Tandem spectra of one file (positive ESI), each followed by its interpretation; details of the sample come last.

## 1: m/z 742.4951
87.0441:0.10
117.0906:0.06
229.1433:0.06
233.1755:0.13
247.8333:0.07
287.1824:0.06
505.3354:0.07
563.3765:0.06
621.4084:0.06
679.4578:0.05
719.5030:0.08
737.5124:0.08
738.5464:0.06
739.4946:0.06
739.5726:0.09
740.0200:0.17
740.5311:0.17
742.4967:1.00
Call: Low-mass fragments fit 117.0906 C6H13O2+, 87.0441 C4H7O2+. No confident formula. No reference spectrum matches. It comes off at 8.5 min.

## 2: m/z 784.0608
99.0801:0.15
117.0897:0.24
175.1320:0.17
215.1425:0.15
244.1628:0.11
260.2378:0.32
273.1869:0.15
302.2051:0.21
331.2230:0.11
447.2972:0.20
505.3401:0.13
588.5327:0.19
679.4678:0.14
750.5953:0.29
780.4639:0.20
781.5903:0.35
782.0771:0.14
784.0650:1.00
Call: Low-mass fragments fit 99.0801 C6H11O+. No confident formula. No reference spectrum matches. It comes off at 8.5 min.

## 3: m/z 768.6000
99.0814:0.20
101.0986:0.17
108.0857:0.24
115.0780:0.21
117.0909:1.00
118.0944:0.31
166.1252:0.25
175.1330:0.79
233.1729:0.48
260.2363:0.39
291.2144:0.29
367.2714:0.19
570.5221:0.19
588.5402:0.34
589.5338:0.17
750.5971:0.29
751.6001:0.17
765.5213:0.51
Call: Ion formula probably C44H82NO9+. This scan alone may not settle the call. It comes off at 8.6 min.

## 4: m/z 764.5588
87.0441:0.13 = C4H7O2+
99.0800:0.28 = C6H11O+
101.0963:0.30 = C6H13O+
108.0856:0.29
115.0749:0.28 = C6H11O2+
117.0911:1.00 = C6H13O2+
137.1077:0.30
157.1216:0.24 = C9H17O2+
159.1350:0.22
166.1294:0.29
175.1335:0.96 = C9H19O3+
195.1497:0.17
204.1543:0.59
233.1744:0.84 = C12H25O4+
262.1947:0.38
291.2220:0.30
320.2393:0.17
349.2624:0.16
Call: A weak lead: PC 36:4, C44H80NO8P, [M+H-H2O]+. This scan alone may not settle the call. (p = 0.68). It comes off at 8.6 min.

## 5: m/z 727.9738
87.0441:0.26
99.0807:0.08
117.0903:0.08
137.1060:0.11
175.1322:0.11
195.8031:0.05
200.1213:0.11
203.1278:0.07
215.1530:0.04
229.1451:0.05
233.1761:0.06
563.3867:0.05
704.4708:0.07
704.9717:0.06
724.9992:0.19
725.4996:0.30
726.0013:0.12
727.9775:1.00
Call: Low-mass fragments fit 99.0807 C6H11O+, 87.0441 C4H7O2+. No confident formula. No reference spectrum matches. It comes off at 8.6 min.

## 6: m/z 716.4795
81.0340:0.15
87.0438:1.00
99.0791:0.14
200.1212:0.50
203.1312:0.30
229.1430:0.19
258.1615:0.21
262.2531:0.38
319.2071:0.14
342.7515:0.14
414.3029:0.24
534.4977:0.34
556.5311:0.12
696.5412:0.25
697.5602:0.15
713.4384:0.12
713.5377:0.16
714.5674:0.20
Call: Low-mass fragments fit 87.0438 C4H7O2+. No confident formula. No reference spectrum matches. It comes off at 8.6 min.

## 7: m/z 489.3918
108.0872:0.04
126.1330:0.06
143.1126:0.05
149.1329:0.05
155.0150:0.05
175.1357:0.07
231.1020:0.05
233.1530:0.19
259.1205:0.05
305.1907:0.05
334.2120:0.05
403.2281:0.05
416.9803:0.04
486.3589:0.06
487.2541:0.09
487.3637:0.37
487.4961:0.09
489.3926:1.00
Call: No confident formula. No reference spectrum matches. It comes off at 8.6 min.

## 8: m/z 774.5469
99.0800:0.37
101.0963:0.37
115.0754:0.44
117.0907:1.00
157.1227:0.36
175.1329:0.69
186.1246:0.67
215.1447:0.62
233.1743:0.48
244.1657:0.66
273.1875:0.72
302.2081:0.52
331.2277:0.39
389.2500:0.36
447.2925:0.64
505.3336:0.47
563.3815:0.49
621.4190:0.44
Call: Low-mass fragments fit 117.0907 C6H13O2+, 115.0754 C6H11O2+, 101.0963 C6H13O+, 99.0800 C6H11O+. No confident formula. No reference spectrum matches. It comes off at 8.6 min.

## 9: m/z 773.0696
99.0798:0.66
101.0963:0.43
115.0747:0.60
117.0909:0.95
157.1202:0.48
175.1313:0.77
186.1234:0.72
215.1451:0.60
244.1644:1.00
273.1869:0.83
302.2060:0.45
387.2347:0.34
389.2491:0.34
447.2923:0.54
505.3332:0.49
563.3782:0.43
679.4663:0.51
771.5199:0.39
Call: Low-mass fragments fit 117.0909 C6H13O2+, 101.0963 C6H13O+. No confident formula. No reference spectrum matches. It comes off at 8.6 min.

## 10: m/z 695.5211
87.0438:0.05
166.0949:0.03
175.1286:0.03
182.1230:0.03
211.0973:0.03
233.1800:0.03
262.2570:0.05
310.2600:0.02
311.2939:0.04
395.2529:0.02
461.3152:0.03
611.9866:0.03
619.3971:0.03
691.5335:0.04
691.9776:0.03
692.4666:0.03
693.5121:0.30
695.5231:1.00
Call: Ion formula probably C42H72NaO6+. Another ion of the same compound would help confirm this. It comes off at 8.6 min.

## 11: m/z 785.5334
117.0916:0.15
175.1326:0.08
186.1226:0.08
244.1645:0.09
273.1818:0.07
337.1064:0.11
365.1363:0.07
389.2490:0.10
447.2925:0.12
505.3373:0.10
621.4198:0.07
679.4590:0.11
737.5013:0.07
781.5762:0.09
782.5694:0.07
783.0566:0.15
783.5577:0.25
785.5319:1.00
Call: No confident formula. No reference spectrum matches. It comes off at 8.6 min.

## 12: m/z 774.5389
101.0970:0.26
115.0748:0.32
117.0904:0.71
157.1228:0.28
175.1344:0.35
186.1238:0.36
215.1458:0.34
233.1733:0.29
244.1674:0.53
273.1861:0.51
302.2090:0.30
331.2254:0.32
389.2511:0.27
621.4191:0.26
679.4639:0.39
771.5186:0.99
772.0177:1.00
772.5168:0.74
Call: Low-mass fragments fit 117.0904 C6H13O2+, 115.0748 C6H11O2+. No confident formula. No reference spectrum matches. It comes off at 8.6 min.

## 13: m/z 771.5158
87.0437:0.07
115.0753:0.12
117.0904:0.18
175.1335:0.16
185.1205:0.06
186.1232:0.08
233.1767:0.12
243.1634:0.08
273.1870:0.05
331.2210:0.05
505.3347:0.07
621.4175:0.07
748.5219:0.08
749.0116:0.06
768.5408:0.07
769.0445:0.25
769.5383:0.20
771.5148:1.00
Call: Low-mass fragments fit 117.0904 C6H13O2+, 115.0753 C6H11O2+, 87.0437 C4H7O2+. No confident formula. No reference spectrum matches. It comes off at 8.7 min.

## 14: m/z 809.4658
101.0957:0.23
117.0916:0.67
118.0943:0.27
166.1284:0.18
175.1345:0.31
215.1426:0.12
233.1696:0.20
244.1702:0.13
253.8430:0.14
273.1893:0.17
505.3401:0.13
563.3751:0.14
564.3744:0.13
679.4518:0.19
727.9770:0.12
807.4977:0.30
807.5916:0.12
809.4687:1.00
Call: Ion formula probably C43H69O14+. This scan alone may not settle the call. It comes off at 8.7 min.

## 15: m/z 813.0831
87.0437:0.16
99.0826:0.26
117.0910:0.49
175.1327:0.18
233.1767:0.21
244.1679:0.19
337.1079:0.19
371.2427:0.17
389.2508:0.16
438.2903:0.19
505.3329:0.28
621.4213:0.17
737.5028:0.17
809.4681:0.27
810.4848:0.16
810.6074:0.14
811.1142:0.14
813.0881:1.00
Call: Low-mass fragments fit 117.0910 C6H13O2+, 87.0437 C4H7O2+. No confident formula. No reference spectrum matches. It comes off at 8.7 min.

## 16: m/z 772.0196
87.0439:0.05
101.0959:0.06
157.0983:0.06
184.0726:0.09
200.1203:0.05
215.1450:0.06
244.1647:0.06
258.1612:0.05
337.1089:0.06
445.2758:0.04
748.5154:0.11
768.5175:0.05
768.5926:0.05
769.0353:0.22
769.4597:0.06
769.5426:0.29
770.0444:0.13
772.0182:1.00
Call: Low-mass fragments fit 101.0959 C6H13O+, 87.0439 C4H7O2+. No confident formula. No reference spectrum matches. It comes off at 8.7 min.

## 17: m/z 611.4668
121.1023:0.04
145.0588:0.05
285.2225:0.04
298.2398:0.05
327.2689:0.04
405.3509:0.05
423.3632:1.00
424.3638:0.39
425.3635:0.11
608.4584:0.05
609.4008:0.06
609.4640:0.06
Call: Ion formula probably C39H63O5+. This scan alone may not settle the call. It comes off at 8.7 min.

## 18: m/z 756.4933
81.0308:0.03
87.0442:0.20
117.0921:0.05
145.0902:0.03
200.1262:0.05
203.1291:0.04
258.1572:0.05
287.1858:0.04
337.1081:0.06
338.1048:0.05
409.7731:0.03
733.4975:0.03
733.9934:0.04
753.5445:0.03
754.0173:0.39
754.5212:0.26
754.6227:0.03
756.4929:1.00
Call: Low-mass fragments fit 87.0442 C4H7O2+. No confident formula. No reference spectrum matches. It comes off at 8.7 min.

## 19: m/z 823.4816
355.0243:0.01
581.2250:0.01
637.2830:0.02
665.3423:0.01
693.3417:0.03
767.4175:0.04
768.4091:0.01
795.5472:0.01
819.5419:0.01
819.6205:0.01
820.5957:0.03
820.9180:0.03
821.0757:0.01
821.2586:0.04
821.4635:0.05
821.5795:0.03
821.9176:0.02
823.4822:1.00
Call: Ion formula probably C42H72NaO14+. It comes off at 8.7 min.

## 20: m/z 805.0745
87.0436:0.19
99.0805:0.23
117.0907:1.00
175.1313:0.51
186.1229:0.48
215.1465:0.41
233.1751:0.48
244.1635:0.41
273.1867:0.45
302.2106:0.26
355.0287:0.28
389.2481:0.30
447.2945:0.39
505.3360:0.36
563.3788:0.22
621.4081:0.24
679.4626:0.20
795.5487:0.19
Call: Low-mass fragments fit 117.0907 C6H13O2+, 99.0805 C6H11O+, 87.0436 C4H7O2+. No confident formula. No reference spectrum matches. It comes off at 8.7 min.

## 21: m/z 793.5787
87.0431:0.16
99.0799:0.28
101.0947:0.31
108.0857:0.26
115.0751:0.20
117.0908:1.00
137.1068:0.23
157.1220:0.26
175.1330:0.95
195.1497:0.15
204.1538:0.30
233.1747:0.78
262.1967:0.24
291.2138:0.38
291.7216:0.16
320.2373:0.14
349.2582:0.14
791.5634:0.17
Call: Low-mass fragments fit 157.1220 C9H17O2+, 137.1068 C8H13N2+, 117.0908 C6H13O2+, 115.0751 C6H11O2+, 99.0799 C6H11O+. No confident formula. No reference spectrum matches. It comes off at 8.8 min.

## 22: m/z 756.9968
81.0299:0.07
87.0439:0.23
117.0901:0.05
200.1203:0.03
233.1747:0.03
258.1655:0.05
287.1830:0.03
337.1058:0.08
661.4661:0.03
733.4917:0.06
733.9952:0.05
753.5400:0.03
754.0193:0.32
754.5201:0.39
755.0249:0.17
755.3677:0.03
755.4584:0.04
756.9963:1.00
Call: Low-mass fragments fit 87.0439 C4H7O2+. No confident formula. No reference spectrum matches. It comes off at 8.8 min.

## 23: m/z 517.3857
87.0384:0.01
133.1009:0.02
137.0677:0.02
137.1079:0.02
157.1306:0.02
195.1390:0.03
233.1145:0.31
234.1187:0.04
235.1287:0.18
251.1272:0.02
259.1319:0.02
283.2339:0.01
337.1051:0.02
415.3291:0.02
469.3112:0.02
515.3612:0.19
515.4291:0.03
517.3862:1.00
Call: Composition C30H54NaO5+; not identified further. This scan alone may not settle the call. It comes off at 8.8 min.

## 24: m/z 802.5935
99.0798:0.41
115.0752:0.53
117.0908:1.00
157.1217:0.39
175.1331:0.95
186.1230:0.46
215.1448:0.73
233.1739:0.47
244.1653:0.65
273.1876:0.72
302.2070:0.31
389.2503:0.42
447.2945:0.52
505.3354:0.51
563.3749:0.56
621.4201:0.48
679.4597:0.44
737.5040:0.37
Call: Low-mass fragments fit 157.1217 C9H17O2+, 117.0908 C6H13O2+, 115.0752 C6H11O2+. No confident formula. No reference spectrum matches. It comes off at 8.8 min.

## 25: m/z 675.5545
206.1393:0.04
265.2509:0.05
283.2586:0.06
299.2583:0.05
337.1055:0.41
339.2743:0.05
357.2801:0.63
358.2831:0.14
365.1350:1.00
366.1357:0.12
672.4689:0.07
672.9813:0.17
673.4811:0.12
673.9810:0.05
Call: Ion formula probably C42H75O6+. This scan alone may not settle the call. It comes off at 8.8 min.

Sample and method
Species: Homo sapiens
Mass spectrometer: maXis
Material: feces
Data set: Danone fermentation study
